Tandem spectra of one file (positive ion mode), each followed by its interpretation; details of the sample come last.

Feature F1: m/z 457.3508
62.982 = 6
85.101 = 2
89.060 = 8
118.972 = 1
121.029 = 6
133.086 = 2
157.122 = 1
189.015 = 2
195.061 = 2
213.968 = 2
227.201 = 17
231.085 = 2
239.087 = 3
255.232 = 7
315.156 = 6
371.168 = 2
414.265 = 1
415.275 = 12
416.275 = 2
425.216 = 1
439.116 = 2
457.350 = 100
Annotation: By mass alone: 89.060 C4H9O2+, 85.101 C6H13+. Commonly read as 89.060 (polyethylene glycol unit), though other structures fit. Retention 245 s.

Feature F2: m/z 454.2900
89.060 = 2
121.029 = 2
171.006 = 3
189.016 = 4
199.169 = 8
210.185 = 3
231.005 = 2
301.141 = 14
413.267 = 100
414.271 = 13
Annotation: Candidate ion formulas, none certain: C21H45NO7P+, score 0.11. Retention 243 s.

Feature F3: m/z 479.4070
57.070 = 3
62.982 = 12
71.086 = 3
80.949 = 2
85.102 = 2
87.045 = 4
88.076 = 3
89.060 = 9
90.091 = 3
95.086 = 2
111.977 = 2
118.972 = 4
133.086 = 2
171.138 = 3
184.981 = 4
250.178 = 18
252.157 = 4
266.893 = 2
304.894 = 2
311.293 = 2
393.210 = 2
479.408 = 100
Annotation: By mass alone: 95.086 C7H11+, 90.091 C4H12NO+, 89.060 C4H9O2+, 88.076 C4H10NO+, 87.045 C4H7O2+, 85.102 C6H13+, 71.086 C5H11+, 57.070 C4H9+. Commonly read as 89.060 (polyethylene glycol unit), though other structures fit. Retention 242 s.

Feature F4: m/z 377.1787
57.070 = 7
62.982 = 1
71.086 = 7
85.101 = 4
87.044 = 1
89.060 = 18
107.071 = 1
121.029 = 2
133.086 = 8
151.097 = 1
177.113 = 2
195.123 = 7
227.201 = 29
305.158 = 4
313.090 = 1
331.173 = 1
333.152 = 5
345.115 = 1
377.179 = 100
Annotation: By mass alone: 89.060 C4H9O2+, 85.101 C6H13+, 71.086 C5H11+, 57.070 C4H9+. Commonly read as 89.060 (polyethylene glycol unit), though other structures fit. Candidate ion formulas, none certain: C15H30NaO9+, score 0.24. Retention 246 s.

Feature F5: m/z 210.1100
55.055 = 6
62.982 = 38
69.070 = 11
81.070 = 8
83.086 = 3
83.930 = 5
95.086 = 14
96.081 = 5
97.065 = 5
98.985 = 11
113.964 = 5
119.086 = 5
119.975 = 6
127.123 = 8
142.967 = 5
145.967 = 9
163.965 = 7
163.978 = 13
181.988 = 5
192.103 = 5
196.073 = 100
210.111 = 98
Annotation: By mass alone: 96.081 C6H10N+, 95.086 C7H11+, 81.070 C6H9+, 69.070 C5H9+, 55.055 C4H7+. Retention 244 s.

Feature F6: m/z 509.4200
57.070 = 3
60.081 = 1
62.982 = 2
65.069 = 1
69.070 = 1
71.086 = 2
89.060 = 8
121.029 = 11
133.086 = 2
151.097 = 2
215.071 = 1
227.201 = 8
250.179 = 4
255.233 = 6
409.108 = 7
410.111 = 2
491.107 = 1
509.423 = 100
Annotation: By mass alone: 89.060 C4H9O2+, 71.086 C5H11+, 69.070 C5H9+, 60.081 C3H10N+, 57.070 C4H9+. Commonly read as 89.060 (polyethylene glycol unit), though other structures fit. Retention 244 s.

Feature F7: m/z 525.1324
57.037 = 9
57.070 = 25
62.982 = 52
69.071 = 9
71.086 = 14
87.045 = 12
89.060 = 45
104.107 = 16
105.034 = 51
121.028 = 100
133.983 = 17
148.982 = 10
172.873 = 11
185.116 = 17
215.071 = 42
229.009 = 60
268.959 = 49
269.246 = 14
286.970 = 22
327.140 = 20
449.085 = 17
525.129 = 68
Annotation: By mass alone: 104.107 C5H14NO+, 89.060 C4H9O2+, 87.045 C4H7O2+, 71.086 C5H11+, 69.071 C5H9+, 57.070 C4H9+. Commonly read as 104.107 (choline), 89.060 (polyethylene glycol unit), though other structures fit. Retention 242 s.

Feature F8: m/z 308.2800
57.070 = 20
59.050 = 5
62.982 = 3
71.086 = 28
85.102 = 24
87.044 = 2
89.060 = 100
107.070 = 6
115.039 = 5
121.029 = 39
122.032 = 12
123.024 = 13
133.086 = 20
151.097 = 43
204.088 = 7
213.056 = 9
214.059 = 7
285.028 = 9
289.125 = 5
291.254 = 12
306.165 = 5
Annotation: [M+NH4]+ of C16H34O4; a weak lead is 2-[2-(2-decoxyethoxy)ethoxy]ethanol, CCCCCCCCCCOCCOCCOCCO or something close to it. Likely class: Organooxygen compounds. Retention 243 s.
Chance of each structure for C16H34O4 [M+NH4]+: 2-[2-(2-decoxyethoxy)ethoxy]ethanol, CCCCCCCCCCOCCOCCOCCO: 19% | 2-[2-[2-(3-methylnonoxy)ethoxy]ethoxy]ethanol, CCCCCCC(C)CCOCCOCCOCCO: 3% | none of these: 78%
Assigned peaks: 291.254: C16H35O4+ loss of NH3 | 151.097: C6H15O4+ | 107.070: C4H11O3+ | 85.102: C6H13+ | 71.086: C5H11+ | 59.050: C3H7O+ | 57.070: C4H9+

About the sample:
Instrument: Q Exactive
Sample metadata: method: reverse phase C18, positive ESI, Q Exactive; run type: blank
Dataset: ABX 3D Mouse Plates 1-16
Repository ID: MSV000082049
